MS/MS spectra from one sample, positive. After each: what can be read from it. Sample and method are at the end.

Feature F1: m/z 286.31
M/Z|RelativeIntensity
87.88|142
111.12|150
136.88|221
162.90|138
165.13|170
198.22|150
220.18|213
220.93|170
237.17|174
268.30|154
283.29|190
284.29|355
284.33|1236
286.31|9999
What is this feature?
Ion formula probably C18H40NO+. This scan alone may not settle the call. It comes off at 7.5 min.

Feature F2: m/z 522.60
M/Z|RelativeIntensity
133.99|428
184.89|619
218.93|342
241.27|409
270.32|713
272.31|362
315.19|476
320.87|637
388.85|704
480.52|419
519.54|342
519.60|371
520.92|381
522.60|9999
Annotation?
Ion formula probably C36H76N+. This scan alone may not settle the call. It comes off at 12.2 min.

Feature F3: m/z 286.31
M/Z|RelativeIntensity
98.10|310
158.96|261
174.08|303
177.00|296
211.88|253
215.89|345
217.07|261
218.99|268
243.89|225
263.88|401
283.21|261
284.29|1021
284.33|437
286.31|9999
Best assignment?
Ion formula probably C18H40NO+. This scan alone may not settle the call. It comes off at 11.2 min.

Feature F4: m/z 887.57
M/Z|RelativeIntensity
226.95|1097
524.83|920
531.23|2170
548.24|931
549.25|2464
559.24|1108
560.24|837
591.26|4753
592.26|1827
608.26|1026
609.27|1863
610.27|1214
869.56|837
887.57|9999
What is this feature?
Ion formula probably C55H75N4O6+. It comes off at 10.6 min.
Ranked candidates for C55H74N4O6 [M+H]+: Bacteriochlorophyll B, CC=C1c2cc3[nH]c4c(c3C)C(=O)C(C(=O)OC)c4c3nc(cc4[nH]c(cc(n2)C1C)c(C(C)=O)c4C)C(C)C3CCC(=O)OCC=C(C)CCCC(C)CCCC(C)CCCC(C)C 0.30; none of these 0.70

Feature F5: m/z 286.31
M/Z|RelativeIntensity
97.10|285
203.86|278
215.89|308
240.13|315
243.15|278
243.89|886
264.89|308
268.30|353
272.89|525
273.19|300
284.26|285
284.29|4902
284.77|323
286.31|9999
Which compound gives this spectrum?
Ion formula probably C18H40NO+. This scan alone may not settle the call. It comes off at 10.9 min.

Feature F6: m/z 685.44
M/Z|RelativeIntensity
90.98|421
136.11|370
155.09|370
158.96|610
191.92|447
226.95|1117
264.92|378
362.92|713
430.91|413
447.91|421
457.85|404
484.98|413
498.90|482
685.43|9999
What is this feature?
Composition C42H63NaO4P+; not identified further. This ion alone may not settle the call. It comes off at 11.1 min.

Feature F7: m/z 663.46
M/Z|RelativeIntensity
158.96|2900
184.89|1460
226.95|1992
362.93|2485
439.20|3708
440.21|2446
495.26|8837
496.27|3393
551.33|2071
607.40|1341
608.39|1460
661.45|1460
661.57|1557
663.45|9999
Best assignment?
Composition C42H64O4P+; not identified further. It comes off at 12.2 min.

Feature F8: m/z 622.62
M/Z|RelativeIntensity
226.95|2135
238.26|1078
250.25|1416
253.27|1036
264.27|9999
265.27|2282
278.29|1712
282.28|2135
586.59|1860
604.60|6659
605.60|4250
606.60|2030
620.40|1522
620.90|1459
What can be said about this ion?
Likely the lipid Cer 40:1;O2 (C40H79NO3, [M+H]+). It comes off at 9.9 min.

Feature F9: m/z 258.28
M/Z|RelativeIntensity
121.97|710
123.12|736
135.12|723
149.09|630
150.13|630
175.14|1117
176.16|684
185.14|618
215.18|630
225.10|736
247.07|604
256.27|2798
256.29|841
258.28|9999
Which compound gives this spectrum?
Ion formula probably C16H36NO+. This scan alone may not settle the call. It comes off at 8.2 min.

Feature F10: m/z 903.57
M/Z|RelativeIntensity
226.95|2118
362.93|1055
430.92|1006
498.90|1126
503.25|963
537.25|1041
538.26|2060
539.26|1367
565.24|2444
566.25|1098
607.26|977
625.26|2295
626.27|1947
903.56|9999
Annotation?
Ion formula probably C55H75N4O7+. It comes off at 11.6 min.
Ranked candidates for C55H74N4O7 [M+H]+: C=Cc1c(C)c2cc3nc(c4c5nc(cc6[nH]c(cc1[nH]2)c(C)c6CC)C(C)=C5C(=O)OC4(O)C(=O)OC)C(CCC(=O)OCC=C(C)CCCC(C)CCCC(C)CCCC(C)C)C3C 0.16; CCC1=C(C)C2=NC1=CC1=C(C)C3=C(O)C(O)(C(=O)OC)C(=C4NC(=CC5=NC(=C2)C(C(C)=O)=C5C)C(C)C4CCC(=O)OCC=C(C)CCCC(C)CCCC(C)CCCC(C)C)C3=N1 0.06; none of these 0.78

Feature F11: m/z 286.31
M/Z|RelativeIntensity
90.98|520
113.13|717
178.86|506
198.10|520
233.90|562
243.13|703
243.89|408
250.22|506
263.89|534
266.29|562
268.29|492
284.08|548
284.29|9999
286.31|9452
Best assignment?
Composition C18H40NO+; not identified further. This scan alone may not settle the call. It comes off at 10.7 min.

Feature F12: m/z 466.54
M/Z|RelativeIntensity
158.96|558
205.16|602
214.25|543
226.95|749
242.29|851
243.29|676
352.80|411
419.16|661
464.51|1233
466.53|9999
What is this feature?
Ion formula probably C32H68N+. This scan alone may not settle the call. It comes off at 11.4 min.

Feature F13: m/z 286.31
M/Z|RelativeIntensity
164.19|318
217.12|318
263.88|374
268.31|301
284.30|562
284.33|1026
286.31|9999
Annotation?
Ion formula probably C18H40NO+. This scan alone may not settle the call. It comes off at 11.3 min.

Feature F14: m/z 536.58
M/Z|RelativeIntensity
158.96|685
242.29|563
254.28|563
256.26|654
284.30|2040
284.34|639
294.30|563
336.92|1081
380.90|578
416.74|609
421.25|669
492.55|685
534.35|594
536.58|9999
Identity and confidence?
Ion formula probably C36H74NO+. This scan alone may not settle the call. It comes off at 12.1 min.

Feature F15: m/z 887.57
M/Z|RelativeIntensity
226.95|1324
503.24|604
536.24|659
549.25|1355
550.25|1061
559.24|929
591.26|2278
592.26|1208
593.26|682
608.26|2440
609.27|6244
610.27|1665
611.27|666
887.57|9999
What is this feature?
Ion formula probably C55H75N4O6+. It comes off at 12.3 min.
Ranked candidates for C55H74N4O6 [M+H]+: Bacteriochlorophyll B, CC=C1c2cc3[nH]c4c(c3C)C(=O)C(C(=O)OC)c4c3nc(cc4[nH]c(cc(n2)C1C)c(C(C)=O)c4C)C(C)C3CCC(=O)OCC=C(C)CCCC(C)CCCC(C)CCCC(C)C 0.18; C=Cc1c2[nH]c(c1C)C=C1NC(=C3c4[nH]c(c(C)c4C(=O)C3C(=O)OC)C=c3[nH]c(c(C=O)c3CC)=C2)C(CCC(=O)OCC=C(C)CCCC(C)CCCC(C)CCCC(C)C)C1C 0.04; C=Cc1c(=CO)c2cc3nc(c4c5nc(cc6[nH]c(cc1[nH]2)c(C)c6CC)=C(C)C5=C(O)C4C(=O)OC)C(CCC(=O)OCC=C(C)CCCC(C)CCCC(C)CCCC(C)C)C3C 0.04; none of these 0.74

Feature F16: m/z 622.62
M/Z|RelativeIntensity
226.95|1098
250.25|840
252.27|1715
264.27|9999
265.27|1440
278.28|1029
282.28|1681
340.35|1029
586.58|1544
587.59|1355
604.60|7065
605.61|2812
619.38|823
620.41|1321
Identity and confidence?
Likely the lipid Cer 40:1;O2 (C40H79NO3, [M+H]+). It comes off at 9.9 min.

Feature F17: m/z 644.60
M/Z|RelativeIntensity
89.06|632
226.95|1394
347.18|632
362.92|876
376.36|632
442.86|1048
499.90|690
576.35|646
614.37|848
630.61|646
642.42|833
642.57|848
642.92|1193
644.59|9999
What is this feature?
Composition C40H79NNaO3+; not identified further. This ion alone may not settle the call. It comes off at 9.9 min.

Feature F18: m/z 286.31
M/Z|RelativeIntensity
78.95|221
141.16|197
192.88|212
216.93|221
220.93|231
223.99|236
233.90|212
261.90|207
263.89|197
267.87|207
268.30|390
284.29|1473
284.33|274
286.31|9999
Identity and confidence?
Ion formula probably C18H40NO+. It comes off at 10.2 min.

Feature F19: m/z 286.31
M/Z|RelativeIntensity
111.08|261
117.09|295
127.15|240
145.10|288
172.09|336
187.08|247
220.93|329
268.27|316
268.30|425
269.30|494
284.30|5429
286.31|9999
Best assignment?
Composition C18H40NO+; not identified further. It comes off at 9.3 min.

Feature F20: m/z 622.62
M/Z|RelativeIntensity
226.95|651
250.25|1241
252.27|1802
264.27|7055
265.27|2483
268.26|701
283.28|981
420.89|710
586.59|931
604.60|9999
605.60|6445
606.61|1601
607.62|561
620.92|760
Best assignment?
Ion C40H80NO3+, likely [M+H]+ of C40H79NO3; structure open. Class: Sphingolipids. It comes off at 10.1 min.

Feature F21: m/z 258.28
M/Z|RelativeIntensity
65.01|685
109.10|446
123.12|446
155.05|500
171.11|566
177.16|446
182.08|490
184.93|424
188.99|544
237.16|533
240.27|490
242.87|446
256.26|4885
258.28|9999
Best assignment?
Ion formula probably C16H36NO+. This scan alone may not settle the call. It comes off at 8.1 min.

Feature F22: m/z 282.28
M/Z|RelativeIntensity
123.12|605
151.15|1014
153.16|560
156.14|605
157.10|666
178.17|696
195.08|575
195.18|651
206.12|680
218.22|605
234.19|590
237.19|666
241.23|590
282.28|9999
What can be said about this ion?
Ion formula probably C18H36NO+. This scan alone may not settle the call. It comes off at 7.9 min.

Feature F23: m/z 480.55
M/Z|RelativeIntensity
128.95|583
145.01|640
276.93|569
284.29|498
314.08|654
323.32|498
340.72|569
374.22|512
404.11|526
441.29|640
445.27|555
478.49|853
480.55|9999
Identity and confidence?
Ion formula probably C33H70N+. This scan alone may not settle the call. It comes off at 11.1 min.

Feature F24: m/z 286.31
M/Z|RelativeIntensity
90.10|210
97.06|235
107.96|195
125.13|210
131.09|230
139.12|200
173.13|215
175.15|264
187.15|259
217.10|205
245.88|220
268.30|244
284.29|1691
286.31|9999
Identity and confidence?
Composition C18H40NO+; not identified further. This scan alone may not settle the call. It comes off at 9.1 min.

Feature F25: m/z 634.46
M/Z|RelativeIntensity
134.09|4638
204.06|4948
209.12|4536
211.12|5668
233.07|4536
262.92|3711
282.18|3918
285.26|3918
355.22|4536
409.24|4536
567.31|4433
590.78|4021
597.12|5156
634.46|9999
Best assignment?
Ion formula probably C33H64NO10+. This scan alone may not settle the call. It comes off at 6.7 min.

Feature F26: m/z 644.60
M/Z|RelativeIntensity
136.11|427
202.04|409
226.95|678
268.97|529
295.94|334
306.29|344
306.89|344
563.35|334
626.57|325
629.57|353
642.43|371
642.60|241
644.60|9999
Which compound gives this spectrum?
Ion formula probably C40H79NNaO3+. This ion alone may not settle the call. It comes off at 12.2 min.

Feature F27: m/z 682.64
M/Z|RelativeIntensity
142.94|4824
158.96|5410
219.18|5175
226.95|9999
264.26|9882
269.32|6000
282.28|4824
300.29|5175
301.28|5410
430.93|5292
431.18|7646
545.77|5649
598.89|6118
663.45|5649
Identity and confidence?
Ion formula probably C42H84NO5+. It comes off at 11.4 min.

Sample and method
Species: Cyanobacteria
Acquired on: maXis
Preparation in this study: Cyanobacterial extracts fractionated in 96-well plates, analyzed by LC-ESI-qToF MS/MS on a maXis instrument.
Method: LC-ESI-qToF MS/MS, maXis
Dataset: Cyanobacteria
Repository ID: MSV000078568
